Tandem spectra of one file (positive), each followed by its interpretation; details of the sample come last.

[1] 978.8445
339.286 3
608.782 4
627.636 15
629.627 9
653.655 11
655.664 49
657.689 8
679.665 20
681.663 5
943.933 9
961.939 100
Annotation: Ion formula probably C63H112NO6+. A better scan would help confirm this. Some main peaks are unassigned, so the spectrum may be mixed. Observed at 71.3 min.

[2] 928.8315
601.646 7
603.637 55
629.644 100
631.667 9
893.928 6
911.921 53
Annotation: Composition C59H110NO6+; not identified further. A better scan would help confirm this. Observed at 71.3 min.

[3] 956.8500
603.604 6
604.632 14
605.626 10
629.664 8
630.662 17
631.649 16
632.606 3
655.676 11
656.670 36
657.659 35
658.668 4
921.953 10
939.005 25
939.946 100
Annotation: Ion formula probably C61H112NO6+. What was isolated is the M+2 isotope of that ion. Observed at 71.4 min.

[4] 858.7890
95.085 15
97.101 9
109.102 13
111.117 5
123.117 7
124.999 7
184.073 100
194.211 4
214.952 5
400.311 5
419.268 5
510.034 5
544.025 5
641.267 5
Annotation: By mass alone: 123.117 C9H15+, 111.117 C8H15+, 109.102 C8H13+, 97.101 C7H13+, 95.085 C7H11+. Observed at 71.4 min.

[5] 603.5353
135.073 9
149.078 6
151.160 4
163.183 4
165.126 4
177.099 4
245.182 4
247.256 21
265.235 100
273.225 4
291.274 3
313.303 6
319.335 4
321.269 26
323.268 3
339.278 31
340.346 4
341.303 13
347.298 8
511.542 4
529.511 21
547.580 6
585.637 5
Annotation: Ion formula probably C39H71O4+. Observed at 71.5 min.

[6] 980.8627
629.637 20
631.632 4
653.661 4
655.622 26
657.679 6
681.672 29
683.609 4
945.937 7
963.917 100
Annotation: Ion formula probably C63H114NO6+. Some main peaks are unassigned, so the spectrum may be mixed. Observed at 71.5 min.

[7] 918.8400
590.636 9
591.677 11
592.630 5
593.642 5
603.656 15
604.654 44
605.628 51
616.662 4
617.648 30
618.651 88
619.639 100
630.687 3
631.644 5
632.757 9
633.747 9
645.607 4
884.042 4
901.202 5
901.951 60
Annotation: Ion formula probably C58H110NO6+. What was isolated is the M+2 isotope of that ion. Observed at 71.5 min.

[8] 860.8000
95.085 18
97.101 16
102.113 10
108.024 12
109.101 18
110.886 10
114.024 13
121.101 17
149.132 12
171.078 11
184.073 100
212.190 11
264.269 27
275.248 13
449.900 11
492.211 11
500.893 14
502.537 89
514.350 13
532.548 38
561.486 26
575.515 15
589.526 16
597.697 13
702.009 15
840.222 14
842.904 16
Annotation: By mass alone: 149.132 C11H17+, 121.101 C9H13+, 109.101 C8H13+, 97.101 C7H13+, 95.085 C7H11+. Observed at 71.6 min.

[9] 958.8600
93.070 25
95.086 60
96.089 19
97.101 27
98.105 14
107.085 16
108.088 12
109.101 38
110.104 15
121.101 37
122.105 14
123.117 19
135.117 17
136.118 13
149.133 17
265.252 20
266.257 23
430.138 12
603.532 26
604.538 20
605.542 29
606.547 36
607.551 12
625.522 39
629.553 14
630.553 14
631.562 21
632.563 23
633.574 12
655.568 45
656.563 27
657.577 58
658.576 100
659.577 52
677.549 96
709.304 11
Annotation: By mass alone: 149.133 C11H17+, 135.117 C10H15+, 123.117 C9H15+, 121.101 C9H13+, 109.101 C8H13+, 107.085 C8H11+, 97.101 C7H13+, 95.086 C7H11+, 93.070 C7H9+. Observed at 71.6 min.

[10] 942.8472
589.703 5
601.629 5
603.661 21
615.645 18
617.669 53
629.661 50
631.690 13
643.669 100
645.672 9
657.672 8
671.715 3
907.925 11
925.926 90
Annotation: Ion formula probably C60H112NO6+. Observed at 71.6 min.

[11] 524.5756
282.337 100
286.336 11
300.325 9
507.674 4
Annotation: Ion formula probably C35H74NO+. Observed at 71.7 min.

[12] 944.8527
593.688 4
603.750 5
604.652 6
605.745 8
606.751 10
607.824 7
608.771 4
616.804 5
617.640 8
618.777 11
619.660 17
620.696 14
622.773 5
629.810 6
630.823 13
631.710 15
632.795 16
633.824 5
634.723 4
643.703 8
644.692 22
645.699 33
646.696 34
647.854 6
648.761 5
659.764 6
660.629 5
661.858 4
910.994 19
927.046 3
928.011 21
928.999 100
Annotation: Ion formula probably C60H112NO6+. What was isolated is the M+2 isotope of that ion. Observed at 71.7 min.

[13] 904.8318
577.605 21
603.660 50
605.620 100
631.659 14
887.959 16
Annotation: Ion formula probably C57H110NO6+. Observed at 71.8 min.

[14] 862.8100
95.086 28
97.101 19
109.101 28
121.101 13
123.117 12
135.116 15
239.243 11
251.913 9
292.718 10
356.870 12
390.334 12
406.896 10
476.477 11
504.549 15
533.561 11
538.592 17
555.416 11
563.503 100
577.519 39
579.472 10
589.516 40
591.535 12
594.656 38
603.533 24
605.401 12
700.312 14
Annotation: By mass alone: 123.117 C9H15+, 121.101 C9H13+, 109.101 C8H13+, 97.101 C7H13+, 95.086 C7H11+. Observed at 72.0 min.

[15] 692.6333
95.086 5 (C7H11+)
102.115 3
102.118 3
109.101 7 (C8H13+)
111.117 5 (C8H15+)
135.117 9 (C10H15+)
145.911 4
147.117 16 (C11H15+)
149.133 8 (C11H17+)
156.927 4
161.133 19 (C12H17+)
165.045 4
184.073 25
190.237 4
192.946 4
193.193 4
203.178 7
246.199 4
338.377 10 (C23H48N+)
356.388 28 (C23H50NO+)
369.352 100 (C27H45+)
380.424 9 (C26H54N+)
384.424 5
398.049 5
438.830 5
487.918 4
590.651 4
632.727 4
Annotation: Ion formula probably C47H82NO2+. A better scan would help confirm this. Observed at 72.1 min.

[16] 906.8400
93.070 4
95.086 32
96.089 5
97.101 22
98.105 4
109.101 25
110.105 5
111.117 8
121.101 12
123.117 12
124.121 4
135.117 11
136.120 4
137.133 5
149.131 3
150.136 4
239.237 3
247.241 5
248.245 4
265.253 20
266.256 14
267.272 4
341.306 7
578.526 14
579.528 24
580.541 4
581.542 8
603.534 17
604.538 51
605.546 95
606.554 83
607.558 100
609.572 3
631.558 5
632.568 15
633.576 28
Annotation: Ion formula probably C57H110NO6+. What was isolated is the M+2 isotope of that ion. Observed at 72.2 min.

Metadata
Sample origin: Homo sapiens
Mass spectrometer: LTQ Orbitrap Velos
Study design: Lipidomics of primary human airway epithelial cells infected with recombinant icMERS-CoV or mock-treated, sampled over a 0 to 48 h time course. The design compares infected with time-matched mock cells to define the host lipid response.
Treatment: mock infection
Method: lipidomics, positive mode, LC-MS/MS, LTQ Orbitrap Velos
Extract: MPLEx chloroform/methanol, lipid phase
Material: primary human airway epithelial cells
Time: 36 h
Study: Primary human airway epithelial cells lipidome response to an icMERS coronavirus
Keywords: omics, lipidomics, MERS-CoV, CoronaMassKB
